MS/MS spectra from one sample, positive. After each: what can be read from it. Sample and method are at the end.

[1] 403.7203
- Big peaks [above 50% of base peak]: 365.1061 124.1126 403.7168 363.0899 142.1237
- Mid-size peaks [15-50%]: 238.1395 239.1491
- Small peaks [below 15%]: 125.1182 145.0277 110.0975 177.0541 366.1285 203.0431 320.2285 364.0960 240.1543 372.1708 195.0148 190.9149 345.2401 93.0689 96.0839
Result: Small ions: 124.1126 C8H14N+, 110.0975 C7H12N+. tR 177 s.

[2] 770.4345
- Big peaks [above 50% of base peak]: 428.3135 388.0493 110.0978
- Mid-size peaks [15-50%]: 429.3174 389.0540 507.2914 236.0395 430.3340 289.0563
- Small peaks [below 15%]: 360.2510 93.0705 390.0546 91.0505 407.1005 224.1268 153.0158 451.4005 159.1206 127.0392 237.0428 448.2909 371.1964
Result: Small ions: 110.0978 C7H12N+, 93.0705 C7H9+. tR 178 s.

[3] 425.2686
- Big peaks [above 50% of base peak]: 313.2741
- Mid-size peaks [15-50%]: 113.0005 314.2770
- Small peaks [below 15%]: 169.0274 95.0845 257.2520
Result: [M+H]+ of C20H41O7P; a weak lead is CCCCCCCCCCCCCCCC(=O)OCC(O)COP(=O)(O)OC or something close to it. Class: Glycerophospholipids. tR 363 s.
Ranked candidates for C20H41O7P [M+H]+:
- CCCCCCCCCCCCCCCC(=O)OCC(O)COP(=O)(O)OC 0.60
- CCCCCCCCCCCCCCCC(=O)OC(CO)COP(=O)(O)OC (in silico) 0.05
- none of these 0.35
Peak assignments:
- 113.0005 CH6O4P+
- 169.0274 C4H10O5P+
- 313.2741 C19H37O3+

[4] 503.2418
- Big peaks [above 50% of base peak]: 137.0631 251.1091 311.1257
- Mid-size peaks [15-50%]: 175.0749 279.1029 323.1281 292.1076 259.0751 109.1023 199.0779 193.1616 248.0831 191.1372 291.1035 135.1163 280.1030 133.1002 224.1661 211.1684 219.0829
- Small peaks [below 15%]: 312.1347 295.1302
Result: Small ions: 109.1023 C8H13+. tR 136 s.

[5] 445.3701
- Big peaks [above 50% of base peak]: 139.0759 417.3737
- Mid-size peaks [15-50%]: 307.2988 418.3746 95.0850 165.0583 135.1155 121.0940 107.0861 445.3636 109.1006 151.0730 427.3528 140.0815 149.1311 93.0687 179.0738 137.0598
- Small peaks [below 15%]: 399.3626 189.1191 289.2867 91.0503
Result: Ion formula probably C29H49O3+. tR 495 s.

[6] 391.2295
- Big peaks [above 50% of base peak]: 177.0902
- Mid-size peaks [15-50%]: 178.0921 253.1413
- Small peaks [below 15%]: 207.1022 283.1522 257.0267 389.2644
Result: Likely Hexa(methoxymethyl)melamine, COCN(COC)c1nc(N(COC)COC)nc(N(COC)COC)n1 (C15H30N6O6, [M+H]+). Class: Organonitrogen compounds. tR 585 s.
Ranked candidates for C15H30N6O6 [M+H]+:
- Hexa(methoxymethyl)melamine, COCN(COC)c1nc(N(COC)COC)nc(N(COC)COC)n1 0.90
- none of these 0.10
Peak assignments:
- 177.0902 C7H9N6+
- 253.1413 C9H21N2O6+

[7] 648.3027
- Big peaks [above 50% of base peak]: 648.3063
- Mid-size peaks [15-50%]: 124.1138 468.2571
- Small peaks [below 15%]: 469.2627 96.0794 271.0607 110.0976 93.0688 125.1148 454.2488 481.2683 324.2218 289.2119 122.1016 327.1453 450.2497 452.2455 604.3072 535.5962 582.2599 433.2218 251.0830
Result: Small ions: 124.1138 C8H14N+, 110.0976 C7H12N+. tR 171 s.

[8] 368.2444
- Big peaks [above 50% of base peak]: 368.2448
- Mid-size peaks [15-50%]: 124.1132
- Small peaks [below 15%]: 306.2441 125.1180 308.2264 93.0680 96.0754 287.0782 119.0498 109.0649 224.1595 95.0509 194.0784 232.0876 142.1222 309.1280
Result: Small ions: 124.1132 C8H14N+, 95.0509 C6H7O+. tR 147 s.

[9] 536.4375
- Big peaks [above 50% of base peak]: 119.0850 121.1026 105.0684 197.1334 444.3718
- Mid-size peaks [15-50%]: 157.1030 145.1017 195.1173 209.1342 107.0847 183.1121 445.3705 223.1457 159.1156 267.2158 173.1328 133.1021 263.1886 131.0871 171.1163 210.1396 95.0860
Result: Small ions: 157.1030 C12H13+, 145.1017 C11H13+, 133.1021 C10H13+, 131.0871 C10H11+, 121.1026 C9H13+, 95.0860 C7H11+. tR 658 s.

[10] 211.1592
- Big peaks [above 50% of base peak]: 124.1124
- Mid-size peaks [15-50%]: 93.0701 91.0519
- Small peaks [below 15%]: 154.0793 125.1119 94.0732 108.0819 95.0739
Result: No annotation. tR 119 s.

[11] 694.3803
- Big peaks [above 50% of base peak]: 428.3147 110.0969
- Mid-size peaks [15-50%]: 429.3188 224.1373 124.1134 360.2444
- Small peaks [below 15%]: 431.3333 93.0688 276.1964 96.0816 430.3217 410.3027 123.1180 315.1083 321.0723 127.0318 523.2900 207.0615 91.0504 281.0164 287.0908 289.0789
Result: Small ions: 124.1134 C8H14N+, 123.1180 C9H15+, 110.0969 C7H12N+, 96.0816 C6H10N+. tR 196 s.

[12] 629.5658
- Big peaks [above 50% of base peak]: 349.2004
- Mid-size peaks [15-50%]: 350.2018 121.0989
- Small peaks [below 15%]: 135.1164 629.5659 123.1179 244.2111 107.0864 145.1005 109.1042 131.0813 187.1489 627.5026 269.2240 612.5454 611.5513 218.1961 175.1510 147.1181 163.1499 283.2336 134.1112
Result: Small ions: 163.1499 C12H19+, 147.1181 C11H15+, 131.0813 C5H11N2O2+, 123.1179 C9H15+, 107.0864 C8H11+. tR 571 s.

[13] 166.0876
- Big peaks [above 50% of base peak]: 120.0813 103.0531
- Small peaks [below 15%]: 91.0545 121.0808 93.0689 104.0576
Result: Small ions: 120.0813 C8H10N+, 91.0545 C7H7+. Often a marker: 120.0813 (phenylalanine immonium); isomers are possible. tR 32 s.

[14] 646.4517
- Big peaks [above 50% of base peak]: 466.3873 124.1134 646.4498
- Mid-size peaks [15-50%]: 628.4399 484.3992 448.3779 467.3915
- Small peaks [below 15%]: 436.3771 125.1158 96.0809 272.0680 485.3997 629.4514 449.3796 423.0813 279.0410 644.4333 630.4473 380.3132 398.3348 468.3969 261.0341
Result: Neutral losses: C6H10O5 to 484.3992, C6H12O6 to 466.3873. Small ions: 124.1134 C8H14N+, 96.0809 C6H10N+. tR 180 s.

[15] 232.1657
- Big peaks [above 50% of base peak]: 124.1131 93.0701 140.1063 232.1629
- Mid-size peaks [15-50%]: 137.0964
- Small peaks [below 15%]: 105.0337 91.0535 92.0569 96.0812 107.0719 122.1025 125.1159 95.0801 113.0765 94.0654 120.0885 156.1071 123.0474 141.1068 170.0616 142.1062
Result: Small ions: 124.1131 C8H14N+, 96.0812 C6H10N+, 94.0654 C6H8N+, 93.0701 C7H9+. tR 122 s.

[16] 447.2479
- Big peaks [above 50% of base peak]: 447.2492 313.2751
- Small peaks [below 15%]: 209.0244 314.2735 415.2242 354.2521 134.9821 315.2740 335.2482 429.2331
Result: [M+Na]+ of C20H41O7P; a weak lead is CCCCCCCCCCCCCCCC(=O)OCC(O)COP(=O)(O)OC or something close to it. Class: Glycerophospholipids. tR 365 s.
Ranked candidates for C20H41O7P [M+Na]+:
- CCCCCCCCCCCCCCCC(=O)OCC(O)COP(=O)(O)OC 0.62
- none of these 0.38
Peak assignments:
- 134.9821 CH5NaO4P+
- 313.2751 C19H37O3+
- 415.2242 C19H37NaO6P+
- 447.2492 C20H41NaO7P+ precursor

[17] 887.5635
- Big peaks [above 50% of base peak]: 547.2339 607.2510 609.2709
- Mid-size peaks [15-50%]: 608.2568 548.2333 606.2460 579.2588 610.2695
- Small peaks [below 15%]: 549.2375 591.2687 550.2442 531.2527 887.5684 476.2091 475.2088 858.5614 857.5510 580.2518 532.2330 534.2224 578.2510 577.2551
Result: Ion formula probably C55H73N4O6+. What was isolated is the M+2 isotope of that ion. tR 665 s.

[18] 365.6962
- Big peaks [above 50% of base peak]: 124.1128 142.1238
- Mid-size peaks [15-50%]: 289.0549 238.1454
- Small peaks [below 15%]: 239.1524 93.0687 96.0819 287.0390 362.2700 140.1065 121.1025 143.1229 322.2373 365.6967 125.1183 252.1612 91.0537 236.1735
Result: Small ions: 124.1128 C8H14N+, 121.1025 C9H13+, 96.0819 C6H10N+. tR 195 s.

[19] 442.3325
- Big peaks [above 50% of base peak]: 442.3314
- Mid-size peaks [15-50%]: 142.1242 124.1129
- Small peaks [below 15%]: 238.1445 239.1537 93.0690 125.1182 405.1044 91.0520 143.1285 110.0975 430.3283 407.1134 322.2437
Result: Ion formula probably C28H44NO3+. tR 183 s.
Peak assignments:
- 110.0975 C7H12N+
- 124.1129 C8H14N+
- 142.1242 C8H16NO+
- 238.1445 C13H20NO3+
- 239.1537 C13H21NO3+•
- 442.3314 C28H44NO3+ precursor

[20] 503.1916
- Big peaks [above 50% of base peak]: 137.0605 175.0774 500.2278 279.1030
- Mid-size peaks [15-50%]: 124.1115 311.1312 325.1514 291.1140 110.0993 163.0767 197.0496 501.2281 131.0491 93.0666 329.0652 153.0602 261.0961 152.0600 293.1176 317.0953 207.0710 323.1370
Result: Ion formula probably C26H31O10+. tR 121 s.

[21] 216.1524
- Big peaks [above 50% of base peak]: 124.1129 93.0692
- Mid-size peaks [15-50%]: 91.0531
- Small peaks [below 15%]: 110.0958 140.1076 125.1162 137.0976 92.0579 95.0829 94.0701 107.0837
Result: Small ions: 137.0976 C9H13O+, 124.1129 C8H14N+. tR 132 s.

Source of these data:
Organisms in the study include: Solanum lycopersicum, Capsicum annuum, Solanum umbelliferum
MS platform: micrOTOF-Q II
Material: stem
Extract: ethyl acetate:methanol:water 2:2:1
Data set: 3D Nightshades MTQ
Tags: Plant, Metabolomics, Untargeted Metabolomics, GNPS, Nightshade
Accession: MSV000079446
